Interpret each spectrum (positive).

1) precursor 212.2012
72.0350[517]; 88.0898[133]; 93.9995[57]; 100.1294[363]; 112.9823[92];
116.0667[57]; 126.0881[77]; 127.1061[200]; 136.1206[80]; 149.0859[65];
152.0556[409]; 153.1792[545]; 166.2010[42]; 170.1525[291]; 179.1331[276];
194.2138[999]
Ion formula probably C13H26NO+. A better scan would help confirm this. Some main peaks are unassigned, so the spectrum may be mixed. Retention time: 41.3 min.

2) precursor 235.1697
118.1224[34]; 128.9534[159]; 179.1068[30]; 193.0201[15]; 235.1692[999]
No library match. No formula scored well. Losses from the precursor: C4H8 to 179.1068. Retention time: 39.5 min.

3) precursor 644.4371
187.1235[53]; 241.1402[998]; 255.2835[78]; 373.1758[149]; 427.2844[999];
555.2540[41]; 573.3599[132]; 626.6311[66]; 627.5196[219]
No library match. No formula scored well. Retention time: 28.2 min.

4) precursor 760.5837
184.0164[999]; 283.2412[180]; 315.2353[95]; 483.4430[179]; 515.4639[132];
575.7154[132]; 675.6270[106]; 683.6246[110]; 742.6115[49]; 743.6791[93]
Likely the lipid PC 34:1 (C42H82NO8P, [M+H]+). Retention time: 33.0 min.
Annotated peaks: 283.2412 C21H31+ | 184.0164 C7H7NO3P+

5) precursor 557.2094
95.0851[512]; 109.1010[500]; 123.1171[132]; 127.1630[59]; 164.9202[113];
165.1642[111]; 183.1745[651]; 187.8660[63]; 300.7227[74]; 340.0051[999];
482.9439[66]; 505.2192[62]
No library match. No formula scored well. Small ions: 165.1642 C12H21+, 123.1171 C9H15+, 109.1010 C8H13+, 95.0851 C7H11+. Retention time: 32.4 min.

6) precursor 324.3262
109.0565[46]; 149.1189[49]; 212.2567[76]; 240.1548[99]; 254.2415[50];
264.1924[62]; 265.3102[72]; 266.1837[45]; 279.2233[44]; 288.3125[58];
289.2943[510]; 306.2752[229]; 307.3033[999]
The ion is C21H42NO+. A better scan would help confirm this. Retention time: 21.4 min.

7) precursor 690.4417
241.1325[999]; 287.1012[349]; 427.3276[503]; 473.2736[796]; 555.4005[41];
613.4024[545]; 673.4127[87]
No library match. No formula scored well. Retention time: 24.2 min.

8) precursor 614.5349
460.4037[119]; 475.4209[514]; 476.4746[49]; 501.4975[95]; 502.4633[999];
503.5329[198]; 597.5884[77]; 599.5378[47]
Ion formula probably C36H72NO6+. Retention time: 22.7 min.
Annotated peaks: 502.4633 C33H60NO2+

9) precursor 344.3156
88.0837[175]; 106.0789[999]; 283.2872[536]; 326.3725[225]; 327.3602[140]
Likely formula C20H41NO3 ([M+H]+, ion C20H42NO3+). Retention time: 22.6 min.

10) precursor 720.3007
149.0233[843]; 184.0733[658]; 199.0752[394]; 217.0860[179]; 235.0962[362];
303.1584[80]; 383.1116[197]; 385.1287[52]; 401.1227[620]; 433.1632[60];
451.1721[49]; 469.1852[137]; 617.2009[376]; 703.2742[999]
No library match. Tentative formulas, best first: C39H46NO12+, score 0.74; C31H50N3O14S+, score 0.15. Top candidate: [M+NH4]+ of C39H42O12. If C39H46NO12+: fragments: 703.2742 C39H43O12+, 617.2009 C34H33O11+, 469.1852 C26H29O8+, 433.1632 C26H25O6+, 401.1227 C21H21O8+, 385.1287 C21H21O7+, 383.1116 C21H19O7+, 303.1584 C18H23O4+, 235.0962 C13H15O4+, 217.0860 C13H13O3+, 199.0752 C13H11O2+, 149.0233 C8H5O3+. Losses from the precursor: NH3 to 703.2742. Retention time: 21.6 min.

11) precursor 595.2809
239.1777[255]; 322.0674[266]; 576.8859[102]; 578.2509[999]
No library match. No formula scored well. Retention time: 38.2 min.

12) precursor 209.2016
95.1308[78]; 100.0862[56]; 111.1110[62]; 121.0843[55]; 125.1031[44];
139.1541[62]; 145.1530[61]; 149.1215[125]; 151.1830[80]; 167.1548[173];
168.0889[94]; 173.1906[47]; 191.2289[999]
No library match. No formula scored well. Losses from the precursor: C3H6 to 167.1548. Small ions: 167.1548 C10H19N2+. Retention time: 38.5 min.

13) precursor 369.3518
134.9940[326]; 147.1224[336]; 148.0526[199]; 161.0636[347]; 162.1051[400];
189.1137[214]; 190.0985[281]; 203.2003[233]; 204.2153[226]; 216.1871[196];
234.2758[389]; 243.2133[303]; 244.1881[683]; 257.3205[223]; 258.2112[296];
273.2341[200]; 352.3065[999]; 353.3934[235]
Ion formula probably C27H45+. A better scan would help confirm this. Some main peaks are unassigned, so the spectrum may be mixed. Retention time: 35.5 min.

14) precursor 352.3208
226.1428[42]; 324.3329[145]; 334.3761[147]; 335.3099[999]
The ion is C22H42NO2+. A better scan would help confirm this. Some main peaks are unassigned, so the spectrum may be mixed. Retention time: 21.3 min.

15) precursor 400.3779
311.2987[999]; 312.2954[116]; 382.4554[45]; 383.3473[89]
Ion formula probably C24H50NO3+. Some main peaks are unassigned, so the spectrum may be mixed. Retention time: 31.3 min.

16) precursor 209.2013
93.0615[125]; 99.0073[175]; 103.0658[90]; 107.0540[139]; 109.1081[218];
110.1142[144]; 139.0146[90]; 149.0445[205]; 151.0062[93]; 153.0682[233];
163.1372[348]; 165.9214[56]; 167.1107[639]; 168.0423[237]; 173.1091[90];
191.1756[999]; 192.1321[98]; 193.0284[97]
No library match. No formula scored well. Retention time: 22.8 min.

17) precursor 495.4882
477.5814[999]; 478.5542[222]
The ion is C31H63N2O2+. A better scan would help confirm this. Some main peaks are unassigned, so the spectrum may be mixed. Retention time: 36.1 min.

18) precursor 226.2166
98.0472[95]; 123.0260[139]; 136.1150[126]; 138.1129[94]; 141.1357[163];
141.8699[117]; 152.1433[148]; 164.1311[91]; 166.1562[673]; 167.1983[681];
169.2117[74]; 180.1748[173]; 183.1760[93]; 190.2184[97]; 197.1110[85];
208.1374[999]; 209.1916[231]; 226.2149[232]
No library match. No formula scored well. Losses from the precursor: C2H6O to 180.1748. Small ions: 152.1433 C10H18N+. Retention time: 31.9 min.

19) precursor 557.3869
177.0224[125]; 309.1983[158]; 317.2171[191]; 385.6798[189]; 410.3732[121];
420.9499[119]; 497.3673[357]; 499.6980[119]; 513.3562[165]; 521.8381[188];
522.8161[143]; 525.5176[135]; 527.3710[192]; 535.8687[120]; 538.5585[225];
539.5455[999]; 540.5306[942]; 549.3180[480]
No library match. No formula scored well. Losses from the precursor: C2H4O2 to 497.3673. Retention time: 40.8 min.

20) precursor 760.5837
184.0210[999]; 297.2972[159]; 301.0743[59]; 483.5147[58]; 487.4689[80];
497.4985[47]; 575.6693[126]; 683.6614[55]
Ion formula probably C42H83NO8P+. Retention time: 36.2 min.

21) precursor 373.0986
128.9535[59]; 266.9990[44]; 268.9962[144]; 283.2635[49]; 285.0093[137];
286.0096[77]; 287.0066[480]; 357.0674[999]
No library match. Tentative formulas, best first: C13H17N4O9+, score 0.21. Retention time: 41.8 min.

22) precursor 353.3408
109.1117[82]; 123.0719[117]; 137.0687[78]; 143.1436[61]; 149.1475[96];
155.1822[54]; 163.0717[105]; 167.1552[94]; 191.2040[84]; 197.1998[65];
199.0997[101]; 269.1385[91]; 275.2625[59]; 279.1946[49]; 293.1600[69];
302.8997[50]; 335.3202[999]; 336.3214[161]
Ion formula probably C23H45O2+. A better scan would help confirm this. Some main peaks are unassigned, so the spectrum may be mixed. Retention time: 37.5 min.

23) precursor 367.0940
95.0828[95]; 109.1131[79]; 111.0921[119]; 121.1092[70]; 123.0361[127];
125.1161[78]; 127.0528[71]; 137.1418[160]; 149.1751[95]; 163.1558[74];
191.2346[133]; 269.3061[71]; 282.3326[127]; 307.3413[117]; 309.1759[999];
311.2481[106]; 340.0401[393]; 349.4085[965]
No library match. No formula scored well. Small ions: 163.1558 C6H19N4O+, 111.0921 C6H11N2+. Retention time: 36.9 min.

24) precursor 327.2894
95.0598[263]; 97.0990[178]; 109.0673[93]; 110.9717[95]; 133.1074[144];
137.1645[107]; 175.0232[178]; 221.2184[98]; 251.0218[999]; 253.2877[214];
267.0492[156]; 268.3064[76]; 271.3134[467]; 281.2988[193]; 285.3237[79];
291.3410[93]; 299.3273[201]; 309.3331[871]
Ion formula probably C20H39O3+. A better scan would help confirm this. Some main peaks are unassigned, so the spectrum may be mixed. Retention time: 28.4 min.

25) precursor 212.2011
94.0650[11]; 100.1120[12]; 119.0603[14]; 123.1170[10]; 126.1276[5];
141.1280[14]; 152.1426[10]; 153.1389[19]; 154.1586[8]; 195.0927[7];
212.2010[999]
Likely formula C13H25NO ([M+H]+, ion C13H26NO+). Retention time: 40.0 min.
Annotated peaks: 212.2010 C13H26NO+ precursor | 154.1586 C10H20N+ | 152.1426 C10H18N+ | 141.1280 C9H17O+ | 126.1276 C8H16N+ | 123.1170 C9H15+ | 100.1120 C6H14N+ | 94.0650 C6H8N+

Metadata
Source: Homo sapiens
Acquired on: LTQ Orbitrap Velos
Preparation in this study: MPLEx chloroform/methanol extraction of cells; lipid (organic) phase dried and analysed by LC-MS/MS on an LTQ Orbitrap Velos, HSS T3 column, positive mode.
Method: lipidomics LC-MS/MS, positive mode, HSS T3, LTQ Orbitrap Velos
Material: primary lung fibroblasts
Treatment: mock infection (no virus)
Time: 36 h
Project: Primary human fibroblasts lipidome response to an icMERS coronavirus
